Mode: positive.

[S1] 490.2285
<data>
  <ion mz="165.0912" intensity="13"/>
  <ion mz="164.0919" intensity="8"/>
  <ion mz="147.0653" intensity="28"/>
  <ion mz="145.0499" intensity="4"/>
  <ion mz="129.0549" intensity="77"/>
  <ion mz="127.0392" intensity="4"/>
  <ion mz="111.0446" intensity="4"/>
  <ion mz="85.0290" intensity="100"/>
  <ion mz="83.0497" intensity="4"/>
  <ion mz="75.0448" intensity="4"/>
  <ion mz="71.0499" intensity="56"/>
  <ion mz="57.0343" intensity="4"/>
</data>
Tentatively Eugenol rutinoside, C=CCc1ccc(OC2OC(COC3OC(C)C(O)C(O)C3O)C(O)C(O)C2O)c(OC)c1 or a related isomer (C22H32O11, [M+NH4]+). Elutes at 288 s.
Candidates for C22H32O11 [M+NH4]+, with the chance of each: Eugenol rutinoside, C=CCc1ccc(OC2OC(COC3OC(C)C(O)C(O)C3O)C(O)C(O)C2O)c(OC)c1 35% | not listed 65%
Assigned peaks: 57.0343 C3H5O+ | 71.0499 C4H7O+ | 75.0448 C3H7O2+ | 83.0497 C5H7O+ | 85.0290 C4H5O2+ | 127.0392 C6H7O3+ | 129.0549 C6H9O3+ | 145.0499 C6H9O4+ | 147.0653 C6H11O4+ | 164.0919 C6H14NO4+ | 165.0912 C10H13O2+

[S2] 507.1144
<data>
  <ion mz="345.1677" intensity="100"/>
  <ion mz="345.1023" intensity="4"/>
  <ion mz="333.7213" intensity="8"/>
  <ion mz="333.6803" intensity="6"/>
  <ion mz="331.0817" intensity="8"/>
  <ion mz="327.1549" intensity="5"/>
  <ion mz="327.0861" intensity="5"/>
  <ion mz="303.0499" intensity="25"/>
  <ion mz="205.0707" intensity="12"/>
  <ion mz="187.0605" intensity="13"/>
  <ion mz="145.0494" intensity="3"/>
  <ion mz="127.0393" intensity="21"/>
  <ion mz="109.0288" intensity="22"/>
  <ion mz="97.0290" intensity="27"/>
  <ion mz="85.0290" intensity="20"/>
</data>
Composition C23H23O13+; not identified further. Elutes at 303 s.
Assigned peaks: 85.0290 C4H5O2+ | 97.0290 C5H5O2+ | 109.0288 C6H5O2+ | 127.0393 C6H7O3+ | 187.0605 C8H11O5+ | 205.0707 C8H13O6+ | 303.0499 C15H11O7+ | 327.0861 C18H15O6+ | 331.0817 C17H15O7+

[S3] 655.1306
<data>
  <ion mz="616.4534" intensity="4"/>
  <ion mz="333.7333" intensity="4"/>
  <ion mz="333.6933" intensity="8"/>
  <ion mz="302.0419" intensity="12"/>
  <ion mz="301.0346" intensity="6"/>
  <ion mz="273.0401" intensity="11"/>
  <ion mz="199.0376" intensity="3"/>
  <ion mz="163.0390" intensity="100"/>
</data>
Tentative composition C31H27O16+. This scan alone may not settle the call. Elutes at 307 s.
Assigned peaks: 163.0390 C9H7O3+ | 273.0401 C14H9O6+ | 301.0346 C15H9O7+ | 302.0419 C15H10O7+•

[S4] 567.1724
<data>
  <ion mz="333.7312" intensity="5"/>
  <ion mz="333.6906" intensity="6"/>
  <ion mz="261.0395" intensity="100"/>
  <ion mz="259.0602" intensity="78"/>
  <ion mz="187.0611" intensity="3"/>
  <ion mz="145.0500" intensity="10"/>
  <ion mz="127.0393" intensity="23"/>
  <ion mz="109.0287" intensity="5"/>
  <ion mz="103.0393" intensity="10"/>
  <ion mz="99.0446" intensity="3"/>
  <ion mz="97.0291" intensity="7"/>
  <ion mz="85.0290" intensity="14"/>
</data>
Ranked ion formulas (unconfirmed): C26H31O14+ (74% of fragment height). If C26H31O14+: fragment formulas: 261.0395 C13H9O6+, 259.0602 C14H11O5+, 145.0500 C6H9O4+, 127.0393 C6H7O3+, 109.0287 C6H5O2+, 103.0393 C4H7O3+, 97.0291 C5H5O2+, 85.0290 C4H5O2+. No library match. Elutes at 311 s.

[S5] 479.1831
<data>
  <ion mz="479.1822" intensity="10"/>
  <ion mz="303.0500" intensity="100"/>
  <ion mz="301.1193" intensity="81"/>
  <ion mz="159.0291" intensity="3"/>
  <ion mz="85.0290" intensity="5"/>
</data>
Ranked ion formulas (unconfirmed): C24H32O8P+ (100% of fragment height). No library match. Elutes at 313 s.

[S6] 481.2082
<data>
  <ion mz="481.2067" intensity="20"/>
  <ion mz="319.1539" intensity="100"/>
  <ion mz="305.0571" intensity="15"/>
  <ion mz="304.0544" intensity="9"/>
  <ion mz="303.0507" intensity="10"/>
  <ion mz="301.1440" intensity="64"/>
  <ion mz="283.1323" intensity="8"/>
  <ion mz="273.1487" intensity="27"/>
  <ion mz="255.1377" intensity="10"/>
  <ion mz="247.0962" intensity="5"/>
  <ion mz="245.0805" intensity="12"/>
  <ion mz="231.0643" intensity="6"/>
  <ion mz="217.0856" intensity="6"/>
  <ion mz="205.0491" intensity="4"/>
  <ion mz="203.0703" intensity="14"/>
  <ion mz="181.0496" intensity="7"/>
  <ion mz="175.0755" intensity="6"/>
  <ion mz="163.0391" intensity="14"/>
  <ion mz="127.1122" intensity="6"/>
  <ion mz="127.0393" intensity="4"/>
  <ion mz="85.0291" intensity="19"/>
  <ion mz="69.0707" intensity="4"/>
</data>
Tentative composition C24H33O10+. Elutes at 314 s.
Candidates for C24H32O10 [M+H]+, with the chance of each: CC1CCCC(=O)CCCC=Cc2cc(OC3OC(CO)C(O)C(O)C3O)cc(O)c2C(=O)O1 18% | not listed 82%
Assigned peaks: 85.0291 C4H5O2+ | 127.1122 C8H15O+ | 163.0391 C9H7O3+ | 175.0755 C11H11O2+ | 181.0496 C9H9O4+ | 203.0703 C12H11O3+ | 217.0856 C13H13O3+ | 231.0643 C13H11O4+ | 245.0805 C14H13O4+ | 247.0962 C14H15O4+ | 255.1377 C17H19O2+ | 273.1487 C17H21O3+ | 283.1323 C18H19O3+ | 301.1440 C18H21O4+ | 319.1539 C18H23O5+ | 481.2067 precursor

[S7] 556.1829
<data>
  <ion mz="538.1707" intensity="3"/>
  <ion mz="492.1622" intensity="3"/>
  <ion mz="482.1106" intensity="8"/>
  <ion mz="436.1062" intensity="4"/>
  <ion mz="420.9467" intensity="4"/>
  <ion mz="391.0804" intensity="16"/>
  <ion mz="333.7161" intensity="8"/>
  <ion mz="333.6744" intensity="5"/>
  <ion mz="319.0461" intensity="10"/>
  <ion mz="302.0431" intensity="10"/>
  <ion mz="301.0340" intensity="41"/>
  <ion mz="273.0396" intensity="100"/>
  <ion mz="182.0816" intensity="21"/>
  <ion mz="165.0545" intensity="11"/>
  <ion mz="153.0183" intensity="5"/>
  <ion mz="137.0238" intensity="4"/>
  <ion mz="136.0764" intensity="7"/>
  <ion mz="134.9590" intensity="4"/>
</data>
Ranked ion formulas (unconfirmed): C28H30NO11+ (80% of fragment height). If right, neutral C28H29NO11, [M+H]+. If C28H30NO11+: assigned ions: 482.1106 C24H20NO10+, 391.0804 C22H15O7+, 319.0461 C15H11O8+, 301.0340 C15H9O7+, 273.0396 C14H9O6+, 182.0816 C9H12NO3+, 165.0545 C9H9O3+, 153.0183 C7H5O4+, 136.0764 C8H10NO+. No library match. Elutes at 325 s.

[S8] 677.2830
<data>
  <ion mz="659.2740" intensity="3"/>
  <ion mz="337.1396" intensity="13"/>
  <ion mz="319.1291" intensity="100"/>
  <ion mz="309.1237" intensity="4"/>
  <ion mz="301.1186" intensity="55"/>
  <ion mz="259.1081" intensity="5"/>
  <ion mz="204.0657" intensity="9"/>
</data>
Ranked ion formulas (unconfirmed): C35H41N4O10+ (100% of fragment height). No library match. Elutes at 341 s.

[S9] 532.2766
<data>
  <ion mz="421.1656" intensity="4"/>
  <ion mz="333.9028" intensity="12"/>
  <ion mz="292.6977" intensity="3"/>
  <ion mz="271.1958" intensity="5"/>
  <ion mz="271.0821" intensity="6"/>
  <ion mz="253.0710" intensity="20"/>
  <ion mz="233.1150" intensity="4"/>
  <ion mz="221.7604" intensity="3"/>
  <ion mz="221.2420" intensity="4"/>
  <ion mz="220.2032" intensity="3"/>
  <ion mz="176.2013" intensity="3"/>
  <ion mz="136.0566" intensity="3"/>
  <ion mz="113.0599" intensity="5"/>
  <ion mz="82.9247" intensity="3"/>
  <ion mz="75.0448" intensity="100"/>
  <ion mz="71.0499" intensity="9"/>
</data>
By mass alone: 113.0599 C6H9O2+, 75.0448 C3H7O2+, 71.0499 C4H7O+. No formula scored well. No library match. Elutes at 369 s.

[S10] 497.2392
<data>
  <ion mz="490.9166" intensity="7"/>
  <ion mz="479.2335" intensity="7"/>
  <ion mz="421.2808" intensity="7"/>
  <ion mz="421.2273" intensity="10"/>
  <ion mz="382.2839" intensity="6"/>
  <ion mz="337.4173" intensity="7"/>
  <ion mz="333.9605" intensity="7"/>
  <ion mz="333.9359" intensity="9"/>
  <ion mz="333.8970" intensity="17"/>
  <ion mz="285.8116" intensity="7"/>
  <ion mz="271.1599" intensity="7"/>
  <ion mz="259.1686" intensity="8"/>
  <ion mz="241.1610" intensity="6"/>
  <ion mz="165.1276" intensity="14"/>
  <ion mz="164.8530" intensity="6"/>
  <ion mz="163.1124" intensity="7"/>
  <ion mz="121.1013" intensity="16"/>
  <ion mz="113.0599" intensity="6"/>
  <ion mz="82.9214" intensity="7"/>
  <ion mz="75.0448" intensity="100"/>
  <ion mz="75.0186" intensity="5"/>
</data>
By mass alone: 165.1276 C11H17O+, 163.1124 C11H15O+, 121.1013 C9H13+, 113.0599 C6H9O2+, 75.0448 C3H7O2+. No formula scored well. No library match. Elutes at 386 s.

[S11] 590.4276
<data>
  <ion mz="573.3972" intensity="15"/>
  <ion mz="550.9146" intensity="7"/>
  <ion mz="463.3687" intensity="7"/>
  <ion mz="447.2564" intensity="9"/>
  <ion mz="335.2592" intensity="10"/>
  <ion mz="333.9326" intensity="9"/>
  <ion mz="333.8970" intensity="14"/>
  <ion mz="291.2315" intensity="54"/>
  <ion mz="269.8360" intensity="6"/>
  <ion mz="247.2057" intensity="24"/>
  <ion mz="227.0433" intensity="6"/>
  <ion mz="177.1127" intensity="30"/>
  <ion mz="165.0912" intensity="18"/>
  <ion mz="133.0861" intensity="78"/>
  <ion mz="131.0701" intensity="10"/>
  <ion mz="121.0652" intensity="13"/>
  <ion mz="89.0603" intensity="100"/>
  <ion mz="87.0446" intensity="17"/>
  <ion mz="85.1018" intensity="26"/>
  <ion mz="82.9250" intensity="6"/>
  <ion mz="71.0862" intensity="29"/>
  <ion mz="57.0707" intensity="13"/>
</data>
Tentatively CCCCCCCCCc1ccc(OCCOCCOCCOCCOCCOCCOCCOCCO)cc1 or a related isomer (C31H56O9, [M+NH4]+). Likely class: Phenol ethers. Elutes at 413 s.
Candidates for C31H56O9 [M+NH4]+, with the chance of each: CCCCCCCCCc1ccc(OCCOCCOCCOCCOCCOCCOCCOCCO)cc1 42% | CCCCCCC(C)(C)c1ccc(OCCOCCOCCOCCOCCOCCOCCOCCO)cc1 7% | CCC(C)CCC(CC)c1ccc(OCCOCCOCCOCCOCCOCCOCCOCCO)cc1 3% | not listed 48%
Assigned peaks: 57.0707 C4H9+ | 71.0862 C5H11+ | 85.1018 C6H13+ | 87.0446 C4H7O2+ | 121.0652 C8H9O+ | 131.0701 C6H11O3+ | 165.0912 C10H13O2+ | 247.2057 C17H27O+ | 291.2315 C19H31O2+

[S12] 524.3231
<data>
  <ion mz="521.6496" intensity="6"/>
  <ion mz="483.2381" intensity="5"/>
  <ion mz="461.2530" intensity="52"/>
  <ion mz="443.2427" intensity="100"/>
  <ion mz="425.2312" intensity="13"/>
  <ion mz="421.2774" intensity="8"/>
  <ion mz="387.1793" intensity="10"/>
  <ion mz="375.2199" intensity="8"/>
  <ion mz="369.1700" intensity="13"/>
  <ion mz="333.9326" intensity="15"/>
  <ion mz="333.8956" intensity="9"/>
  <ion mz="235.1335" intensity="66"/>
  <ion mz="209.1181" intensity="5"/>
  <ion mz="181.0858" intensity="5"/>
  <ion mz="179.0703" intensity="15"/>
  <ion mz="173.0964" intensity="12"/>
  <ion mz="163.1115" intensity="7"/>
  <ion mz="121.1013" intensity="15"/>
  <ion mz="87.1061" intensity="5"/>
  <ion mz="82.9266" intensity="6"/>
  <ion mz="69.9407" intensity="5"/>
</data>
By mass alone: 121.1013 C9H13+. Ranked ion formulas (unconfirmed): C28H46NO8+ (66% of fragment height). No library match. Elutes at 417 s.

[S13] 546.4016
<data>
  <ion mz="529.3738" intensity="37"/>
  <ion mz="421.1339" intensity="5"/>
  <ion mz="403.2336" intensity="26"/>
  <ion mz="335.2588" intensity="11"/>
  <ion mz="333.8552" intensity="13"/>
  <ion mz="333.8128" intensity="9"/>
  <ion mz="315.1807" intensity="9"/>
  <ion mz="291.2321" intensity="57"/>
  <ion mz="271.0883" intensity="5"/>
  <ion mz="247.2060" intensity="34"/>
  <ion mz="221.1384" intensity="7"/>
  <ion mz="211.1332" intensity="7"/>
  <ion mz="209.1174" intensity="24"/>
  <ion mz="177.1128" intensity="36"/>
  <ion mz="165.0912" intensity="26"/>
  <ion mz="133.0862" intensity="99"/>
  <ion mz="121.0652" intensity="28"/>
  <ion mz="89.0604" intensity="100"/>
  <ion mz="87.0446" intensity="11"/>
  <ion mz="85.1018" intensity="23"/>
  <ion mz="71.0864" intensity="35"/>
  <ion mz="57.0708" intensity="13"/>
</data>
Tentatively CCCCCCCCCc1ccc(OCCOCCOCCOCCOCCOCCOCCO)cc1 or a related isomer (C29H52O8, [M+NH4]+). Elutes at 436 s.
Candidates for C29H52O8 [M+NH4]+, with the chance of each: CCCCCCCCCc1ccc(OCCOCCOCCOCCOCCOCCOCCO)cc1 22% | CCCCCCC(C)(C)c1ccc(OCCOCCOCCOCCOCCOCCOCCO)cc1 18% | not listed 60%
Assigned peaks: 57.0708 C4H9+ | 71.0864 C5H11+ | 85.1018 C6H13+ | 87.0446 C4H7O2+ | 121.0652 C8H9O+ | 165.0912 C10H13O2+ | 209.1174 C12H17O3+ | 211.1332 C12H19O3+ | 247.2060 C17H27O+ | 291.2321 C19H31O2+ | 315.1807 C16H27O6+ | 403.2336 C20H35O8+ | 529.3738 C29H53O8+ loss of NH3

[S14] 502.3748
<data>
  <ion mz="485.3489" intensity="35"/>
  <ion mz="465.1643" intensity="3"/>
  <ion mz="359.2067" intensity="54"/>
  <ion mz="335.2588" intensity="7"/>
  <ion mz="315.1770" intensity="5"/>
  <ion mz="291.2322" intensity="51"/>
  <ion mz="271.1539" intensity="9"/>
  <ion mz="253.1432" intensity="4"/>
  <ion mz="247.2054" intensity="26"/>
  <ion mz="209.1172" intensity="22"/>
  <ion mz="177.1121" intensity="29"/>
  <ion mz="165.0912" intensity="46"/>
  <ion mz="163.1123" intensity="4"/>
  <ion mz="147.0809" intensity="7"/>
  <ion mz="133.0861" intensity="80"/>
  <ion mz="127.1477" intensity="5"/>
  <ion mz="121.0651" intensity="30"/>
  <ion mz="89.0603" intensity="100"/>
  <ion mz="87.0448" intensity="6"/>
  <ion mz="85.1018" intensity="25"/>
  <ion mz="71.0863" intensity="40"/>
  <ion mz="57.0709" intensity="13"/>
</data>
Tentatively CCCCCCCCCc1ccc(OCCOCCOCCOCCOCCOCCO)cc1 or a related isomer (C27H48O7, [M+NH4]+). Elutes at 438 s.
Candidates for C27H48O7 [M+NH4]+, with the chance of each: CCCCCCC(C)(C)c1ccc(OCCOCCOCCOCCOCCOCCO)cc1 21% | CCCCCCCCCc1ccc(OCCOCCOCCOCCOCCOCCO)cc1 14% | not listed 65%
Assigned peaks: 57.0709 C4H9+ | 71.0863 C5H11+ | 85.1018 C6H13+ | 87.0448 C4H7O2+ | 121.0651 C8H9O+ | 127.1477 C9H19+ | 147.0809 C10H11O+ | 163.1123 C11H15O+ | 165.0912 C10H13O2+ | 209.1172 C12H17O3+ | 247.2054 C17H27O+ | 271.1539 C14H23O5+ | 359.2067 C18H31O7+ | 485.3489 C27H49O7+ loss of NH3

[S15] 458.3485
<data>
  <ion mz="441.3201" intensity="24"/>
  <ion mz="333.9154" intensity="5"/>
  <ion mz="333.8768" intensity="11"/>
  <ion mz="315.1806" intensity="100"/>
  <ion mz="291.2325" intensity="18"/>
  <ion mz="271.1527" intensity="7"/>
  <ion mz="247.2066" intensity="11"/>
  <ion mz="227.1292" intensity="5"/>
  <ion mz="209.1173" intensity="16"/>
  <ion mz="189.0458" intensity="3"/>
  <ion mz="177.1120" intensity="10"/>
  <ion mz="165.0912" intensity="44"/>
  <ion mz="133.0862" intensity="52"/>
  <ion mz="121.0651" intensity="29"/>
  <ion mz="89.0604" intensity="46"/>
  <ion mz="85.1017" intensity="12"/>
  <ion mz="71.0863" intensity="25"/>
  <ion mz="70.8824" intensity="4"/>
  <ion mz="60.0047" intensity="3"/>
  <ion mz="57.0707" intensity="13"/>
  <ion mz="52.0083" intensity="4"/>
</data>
Tentatively CCCCCCCCCc1ccc(OCCOCCOCCOCCOCCO)cc1 or a related isomer (C25H44O6, [M+NH4]+). Elutes at 439 s.
Candidates for C25H44O6 [M+NH4]+, with the chance of each: CCCCCCC(C)(C)c1ccc(OCCOCCOCCOCCOCCO)cc1 28% | CCCCCCCCCc1ccc(OCCOCCOCCOCCOCCO)cc1 14% | not listed 58%
Assigned peaks: 57.0707 C4H9+ | 71.0863 C5H11+ | 85.1017 C6H13+ | 121.0651 C8H9O+ | 165.0912 C10H13O2+ | 209.1173 C12H17O3+ | 227.1292 C12H19O4+ | 247.2066 C17H27O+ | 315.1806 C16H27O6+ | 441.3201 C25H45O6+ loss of NH3

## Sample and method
Species: Hypericum perforatum
Instrument: Orbitrap Fusion
Setting: botanical garden, adult live plants
Material: flower
Title: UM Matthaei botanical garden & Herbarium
